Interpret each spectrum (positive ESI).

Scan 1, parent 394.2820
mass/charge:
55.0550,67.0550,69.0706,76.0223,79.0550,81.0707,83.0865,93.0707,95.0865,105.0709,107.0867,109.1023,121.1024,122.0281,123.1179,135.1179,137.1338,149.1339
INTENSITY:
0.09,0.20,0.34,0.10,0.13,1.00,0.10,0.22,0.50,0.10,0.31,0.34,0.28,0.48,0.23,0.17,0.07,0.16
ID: Fragments with one fitting formula: 135.1179 C10H15+, 123.1179 C9H15+, 109.1023 C8H13+, 105.0709 C8H9+, 95.0865 C7H11+, 93.0707 C7H9+, 83.0865 C6H11+, 81.0707 C6H9+, 79.0550 C6H7+, 69.0706 C5H9+, 67.0550 C5H7+, 55.0550 C4H7+. No confident formula. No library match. RT = 7.4 min

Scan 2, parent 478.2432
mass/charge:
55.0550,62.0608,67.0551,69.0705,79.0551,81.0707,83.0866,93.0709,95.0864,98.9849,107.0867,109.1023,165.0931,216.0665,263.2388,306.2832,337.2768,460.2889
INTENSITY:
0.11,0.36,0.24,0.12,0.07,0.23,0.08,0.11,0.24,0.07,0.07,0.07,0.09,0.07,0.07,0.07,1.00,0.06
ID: Fragments with one fitting formula: 95.0864 C7H11+, 93.0709 C7H9+, 83.0866 C6H11+, 81.0707 C6H9+, 79.0551 C6H7+, 69.0705 C5H9+, 67.0551 C5H7+, 62.0608 C2H8NO+, 55.0550 C4H7+. No confident formula. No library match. RT = 7.4 min

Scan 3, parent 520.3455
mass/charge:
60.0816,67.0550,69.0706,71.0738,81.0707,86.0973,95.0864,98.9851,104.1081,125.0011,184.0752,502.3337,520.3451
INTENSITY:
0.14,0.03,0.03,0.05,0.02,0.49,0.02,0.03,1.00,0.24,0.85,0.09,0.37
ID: Fragments with one fitting formula: 104.1081 C5H14NO+, 86.0973 C5H12N+, 60.0816 C3H10N+. Often a marker: 104.1081 (choline); isomers are possible. No confident formula. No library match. RT = 7.4 min

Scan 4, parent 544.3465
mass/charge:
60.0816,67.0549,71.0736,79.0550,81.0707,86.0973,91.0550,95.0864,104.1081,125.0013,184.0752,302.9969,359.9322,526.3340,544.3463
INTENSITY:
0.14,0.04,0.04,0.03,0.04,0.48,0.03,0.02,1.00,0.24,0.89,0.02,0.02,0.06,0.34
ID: Ranked ion formulas (unconfirmed): C28H50NO9+, score 0.65. The first would be C28H49NO9 as [M+H]+. Assuming C28H50NO9+: main product ions: 526.3340 C28H48NO8+, 184.0752 C12H10NO+, 104.1081 C5H14NO+, 86.0973 C5H12N+, 60.0816 C3H10N+. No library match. RT = 7.5 min

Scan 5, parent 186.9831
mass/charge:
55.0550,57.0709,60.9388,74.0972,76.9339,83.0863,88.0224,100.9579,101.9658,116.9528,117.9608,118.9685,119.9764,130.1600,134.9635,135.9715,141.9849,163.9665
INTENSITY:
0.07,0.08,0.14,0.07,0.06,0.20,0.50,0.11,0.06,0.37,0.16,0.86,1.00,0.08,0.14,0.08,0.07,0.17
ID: Reads as inorganic or metal-containing ion. RT = 7.5 min

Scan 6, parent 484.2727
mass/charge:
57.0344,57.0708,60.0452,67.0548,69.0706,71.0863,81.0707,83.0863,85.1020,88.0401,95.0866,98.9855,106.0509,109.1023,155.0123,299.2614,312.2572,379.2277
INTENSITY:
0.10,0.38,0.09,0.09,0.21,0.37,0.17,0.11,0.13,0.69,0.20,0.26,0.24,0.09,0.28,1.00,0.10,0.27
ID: C25H42NO6S+; most likely C25H41NO6S as [M+H]+. No structure assigned. This scan alone may not settle the call. RT = 7.5 min.
Peak assignments: 57.0344 C3H5O+; 57.0708 C4H9+; 60.0452 C2H6NO+; 67.0548 C5H7+; 69.0706 C5H9+; 71.0863 C5H11+; 81.0707 C6H9+; 83.0863 C6H11+; 85.1020 C6H13+; 88.0401 C3H6NO2+; 95.0866 C7H11+; 106.0509 C3H8NO3+; 109.1023 C8H13+; 299.2614 C21H33N+•
Candidates for C25H41NO6S [M+H]+, with the chance of each: 14% Cc1c(O)cc2c(c1C)OC(C)(CCCC(C)CCCC(C)C(=O)NCCS(=O)(=O)O)CC2 (in silico); 86% not listed

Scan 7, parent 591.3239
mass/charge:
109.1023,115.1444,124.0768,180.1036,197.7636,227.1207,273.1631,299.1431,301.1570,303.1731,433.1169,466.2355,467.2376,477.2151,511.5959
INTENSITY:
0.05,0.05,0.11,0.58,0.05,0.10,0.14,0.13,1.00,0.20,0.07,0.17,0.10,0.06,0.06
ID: Fragments with one fitting formula: 124.0768 C7H10NO+, 109.1023 C8H13+. No confident formula. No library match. RT = 7.5 min

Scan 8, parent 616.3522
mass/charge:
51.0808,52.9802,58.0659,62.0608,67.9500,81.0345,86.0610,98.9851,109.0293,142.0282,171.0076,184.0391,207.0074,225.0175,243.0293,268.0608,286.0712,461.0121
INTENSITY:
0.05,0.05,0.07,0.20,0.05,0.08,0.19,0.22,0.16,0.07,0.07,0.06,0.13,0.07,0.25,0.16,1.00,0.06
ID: C27H55NO12P+; most likely C27H54NO12P as [M+H]+. No structure assigned. RT = 7.5 min.
Peak assignments: 58.0659 C3H8N+; 62.0608 C2H8NO+; 81.0345 C5H5O+; 86.0610 C4H8NO+; 98.9851 H4O4P+; 109.0293 C6H5O2+; 184.0391 C11H6NO2+; 243.0293 C13H7O5+; 268.0608 C15H10NO4+; 286.0712 C15H12NO5+
Candidates for C27H54NO12P [M+H]+, with the chance of each: 16% CCCCCCCCCCCCCCCC(=O)OCC(O)COC1OC(COP(=O)(O)OCCN)C(O)C(O)C1O (in silico); 84% not listed

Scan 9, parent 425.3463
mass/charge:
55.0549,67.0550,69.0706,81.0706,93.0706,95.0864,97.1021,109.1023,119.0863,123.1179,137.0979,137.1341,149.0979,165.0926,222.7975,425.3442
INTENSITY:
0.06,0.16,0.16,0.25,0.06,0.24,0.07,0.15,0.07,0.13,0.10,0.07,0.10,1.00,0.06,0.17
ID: Fragments with one fitting formula: 123.1179 C9H15+, 119.0863 C9H11+, 109.1023 C8H13+, 97.1021 C7H13+, 95.0864 C7H11+, 93.0706 C7H9+, 81.0706 C6H9+, 69.0706 C5H9+, 67.0550 C5H7+, 55.0549 C4H7+. No confident formula. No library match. RT = 7.5 min

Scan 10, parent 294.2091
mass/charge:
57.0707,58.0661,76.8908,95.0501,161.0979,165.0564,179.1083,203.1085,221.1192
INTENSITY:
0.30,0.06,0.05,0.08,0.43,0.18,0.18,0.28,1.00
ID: Fragments with one fitting formula: 95.0501 C6H7O+, 58.0661 C3H8N+, 57.0707 C4H9+. No confident formula. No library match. RT = 7.5 min

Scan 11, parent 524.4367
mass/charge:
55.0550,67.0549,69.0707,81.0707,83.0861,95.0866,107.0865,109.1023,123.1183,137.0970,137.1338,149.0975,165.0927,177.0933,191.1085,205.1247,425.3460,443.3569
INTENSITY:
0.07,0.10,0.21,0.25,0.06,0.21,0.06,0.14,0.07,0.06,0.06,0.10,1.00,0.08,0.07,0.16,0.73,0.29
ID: Fragments with one fitting formula: 137.0970 C9H13O+, 107.0865 C8H11+, 95.0866 C7H11+, 83.0861 C6H11+, 81.0707 C6H9+, 69.0707 C5H9+, 67.0549 C5H7+, 55.0550 C4H7+. No confident formula. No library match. RT = 7.6 min

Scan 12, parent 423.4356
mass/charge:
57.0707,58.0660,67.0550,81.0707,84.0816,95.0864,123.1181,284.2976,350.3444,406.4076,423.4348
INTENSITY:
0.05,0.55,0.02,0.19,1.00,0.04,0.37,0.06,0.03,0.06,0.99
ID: Fragments with one fitting formula: 84.0816 C5H10N+, 81.0707 C6H9+, 58.0660 C3H8N+. Often a marker: 84.0816 (lysine or pipecolate immonium); isomers are possible. No confident formula. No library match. RT = 7.6 min

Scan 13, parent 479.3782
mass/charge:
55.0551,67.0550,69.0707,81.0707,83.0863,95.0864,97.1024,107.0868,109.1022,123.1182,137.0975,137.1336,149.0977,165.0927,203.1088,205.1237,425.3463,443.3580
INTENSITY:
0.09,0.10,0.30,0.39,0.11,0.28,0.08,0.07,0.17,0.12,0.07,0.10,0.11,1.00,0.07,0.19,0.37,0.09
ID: Mass differences fit 3 H2O to 425.3463. Fragments with one fitting formula: 109.1022 C8H13+, 95.0864 C7H11+, 83.0863 C6H11+, 81.0707 C6H9+, 69.0707 C5H9+, 67.0550 C5H7+, 55.0551 C4H7+. No confident formula. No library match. RT = 7.6 min

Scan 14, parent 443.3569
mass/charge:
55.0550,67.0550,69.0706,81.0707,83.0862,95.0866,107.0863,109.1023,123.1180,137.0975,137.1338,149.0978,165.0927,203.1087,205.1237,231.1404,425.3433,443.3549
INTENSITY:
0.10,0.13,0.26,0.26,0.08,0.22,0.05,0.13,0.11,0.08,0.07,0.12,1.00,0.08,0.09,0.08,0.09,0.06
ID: Fragments with one fitting formula: 107.0863 C8H11+, 95.0866 C7H11+, 83.0862 C6H11+, 81.0707 C6H9+, 69.0706 C5H9+, 67.0550 C5H7+, 55.0550 C4H7+. No confident formula. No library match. RT = 7.6 min

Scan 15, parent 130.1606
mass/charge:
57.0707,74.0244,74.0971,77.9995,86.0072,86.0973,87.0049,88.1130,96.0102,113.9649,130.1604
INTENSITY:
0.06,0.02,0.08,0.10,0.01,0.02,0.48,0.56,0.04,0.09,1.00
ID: Mass differences fit C3H6 to 88.1130, C4H8 to 74.0971. Fragments with one fitting formula: 88.1130 C5H14N+, 74.0971 C4H12N+, 57.0707 C4H9+. No confident formula. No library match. RT = 7.6 min

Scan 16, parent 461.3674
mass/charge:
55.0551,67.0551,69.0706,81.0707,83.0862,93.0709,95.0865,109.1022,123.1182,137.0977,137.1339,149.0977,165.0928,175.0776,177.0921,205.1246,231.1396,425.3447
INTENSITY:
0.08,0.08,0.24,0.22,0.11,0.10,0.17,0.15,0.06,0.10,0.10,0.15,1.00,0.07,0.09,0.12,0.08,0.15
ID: Mass differences fit 2 H2O to 425.3447. Fragments with one fitting formula: 109.1022 C8H13+, 95.0865 C7H11+, 93.0709 C7H9+, 83.0862 C6H11+, 81.0707 C6H9+, 69.0706 C5H9+, 67.0551 C5H7+, 55.0551 C4H7+. No confident formula. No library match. RT = 7.6 min

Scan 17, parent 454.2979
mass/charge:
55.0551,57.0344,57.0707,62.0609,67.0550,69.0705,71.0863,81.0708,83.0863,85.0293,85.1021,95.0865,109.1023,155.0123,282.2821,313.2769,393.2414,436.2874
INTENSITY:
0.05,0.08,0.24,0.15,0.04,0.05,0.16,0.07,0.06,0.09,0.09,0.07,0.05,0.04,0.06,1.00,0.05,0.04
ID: Ranked ion formulas (unconfirmed): C28H40NO4+, score 0.69. The first would be C28H39NO4 as [M+H]+. Assuming C28H40NO4+: main product ions: 436.2874 C28H38NO3+, 393.2414 C26H33O3+, 109.1023 C8H13+, 95.0865 C7H11+, 85.1021 C6H13+, 85.0293 C4H5O2+, 83.0863 C6H11+, 81.0708 C6H9+, 71.0863 C5H11+, 69.0705 C5H9+, 62.0609 C2H8NO+, 57.0707 C4H9+, 57.0344 C3H5O+, 55.0551 C4H7+. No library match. RT = 7.6 min

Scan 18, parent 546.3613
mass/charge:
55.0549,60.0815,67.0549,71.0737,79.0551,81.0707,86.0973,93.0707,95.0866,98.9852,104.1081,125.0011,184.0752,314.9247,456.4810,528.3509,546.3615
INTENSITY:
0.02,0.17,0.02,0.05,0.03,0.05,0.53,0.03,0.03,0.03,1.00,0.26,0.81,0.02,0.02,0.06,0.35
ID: Fragments with one fitting formula: 104.1081 C5H14NO+, 86.0973 C5H12N+, 60.0815 C3H10N+. Often a marker: 104.1081 (choline); isomers are possible. No confident formula. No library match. RT = 7.6 min

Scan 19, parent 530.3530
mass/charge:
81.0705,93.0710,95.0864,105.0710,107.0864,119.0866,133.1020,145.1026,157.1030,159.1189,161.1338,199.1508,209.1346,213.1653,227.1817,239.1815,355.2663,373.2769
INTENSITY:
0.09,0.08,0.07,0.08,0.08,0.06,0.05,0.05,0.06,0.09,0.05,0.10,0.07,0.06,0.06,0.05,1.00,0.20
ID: Fragments with one fitting formula: 133.1020 C10H13+, 119.0866 C9H11+, 107.0864 C8H11+, 105.0710 C8H9+, 95.0864 C7H11+, 93.0710 C7H9+, 81.0705 C6H9+. No confident formula. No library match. RT = 7.6 min

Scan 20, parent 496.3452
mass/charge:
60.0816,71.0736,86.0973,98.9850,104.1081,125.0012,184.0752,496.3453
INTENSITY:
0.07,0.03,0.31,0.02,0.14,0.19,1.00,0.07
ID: Fragments with one fitting formula: 104.1081 C5H14NO+, 86.0973 C5H12N+, 60.0816 C3H10N+. No confident formula. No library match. RT = 7.6 min

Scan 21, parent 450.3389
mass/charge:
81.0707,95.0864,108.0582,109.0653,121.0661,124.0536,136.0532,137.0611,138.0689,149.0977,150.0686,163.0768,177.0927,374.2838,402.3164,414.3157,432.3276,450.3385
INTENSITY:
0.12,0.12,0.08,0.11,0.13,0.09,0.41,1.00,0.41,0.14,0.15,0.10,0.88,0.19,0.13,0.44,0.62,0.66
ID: Mass differences fit H2O to 432.3276, 2 H2O to 414.3157. Fragments with one fitting formula: 109.0653 C7H9O+, 95.0864 C7H11+, 81.0707 C6H9+. No confident formula. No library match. RT = 7.6 min

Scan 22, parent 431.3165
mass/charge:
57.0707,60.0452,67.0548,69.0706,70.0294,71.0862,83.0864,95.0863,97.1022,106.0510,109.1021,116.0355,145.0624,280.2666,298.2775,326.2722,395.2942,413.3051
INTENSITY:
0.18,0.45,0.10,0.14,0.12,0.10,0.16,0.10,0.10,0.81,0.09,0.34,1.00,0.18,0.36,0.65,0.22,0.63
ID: Tentative composition C27H43O4+. This spectrum alone may not be enough to confirm it. Much of the strong signal is not assigned to this ion. RT = 7.7 min

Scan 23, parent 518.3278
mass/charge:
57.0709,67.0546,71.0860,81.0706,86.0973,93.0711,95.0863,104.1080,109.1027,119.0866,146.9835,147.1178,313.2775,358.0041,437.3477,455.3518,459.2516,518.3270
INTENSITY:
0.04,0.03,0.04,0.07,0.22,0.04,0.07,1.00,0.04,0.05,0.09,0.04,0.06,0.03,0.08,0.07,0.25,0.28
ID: Mass differences fit C3H9N to 459.2516. Fragments with one fitting formula: 119.0866 C9H11+, 104.1080 C5H14NO+, 95.0863 C7H11+, 86.0973 C5H12N+, 81.0706 C6H9+. Often a marker: 104.1080 (choline), 86.0973 (leucine or isoleucine immonium); isomers are possible. No confident formula. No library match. RT = 7.7 min

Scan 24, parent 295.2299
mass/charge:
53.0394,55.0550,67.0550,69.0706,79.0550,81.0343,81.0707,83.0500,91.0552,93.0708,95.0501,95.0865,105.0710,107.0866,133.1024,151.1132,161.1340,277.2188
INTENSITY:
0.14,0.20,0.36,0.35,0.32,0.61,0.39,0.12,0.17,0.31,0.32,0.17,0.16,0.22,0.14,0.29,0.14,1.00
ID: Mass differences fit H2O to 277.2188. Fragments with one fitting formula: 95.0865 C7H11+, 95.0501 C6H7O+, 93.0708 C7H9+, 91.0552 C7H7+, 83.0500 C5H7O+, 81.0707 C6H9+, 81.0343 C5H5O+, 79.0550 C6H7+, 69.0706 C5H9+, 67.0550 C5H7+, 55.0550 C4H7+, 53.0394 C4H5+. Often a marker: 91.0552 (benzyl or tropylium); isomers are possible. No confident formula. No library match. RT = 7.7 min

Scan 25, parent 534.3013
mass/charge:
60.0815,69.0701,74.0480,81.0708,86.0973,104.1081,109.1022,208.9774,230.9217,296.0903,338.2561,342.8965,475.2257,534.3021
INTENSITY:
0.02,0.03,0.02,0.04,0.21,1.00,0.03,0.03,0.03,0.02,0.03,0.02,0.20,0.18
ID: Mass differences fit C3H9N to 475.2257. Fragments with one fitting formula: 104.1081 C5H14NO+, 86.0973 C5H12N+. Often a marker: 104.1081 (choline), 86.0973 (leucine or isoleucine immonium); isomers are possible. No confident formula. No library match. RT = 7.7 min

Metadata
Sample origin: Mus musculus
Mass spectrometer: Q Exactive
Title: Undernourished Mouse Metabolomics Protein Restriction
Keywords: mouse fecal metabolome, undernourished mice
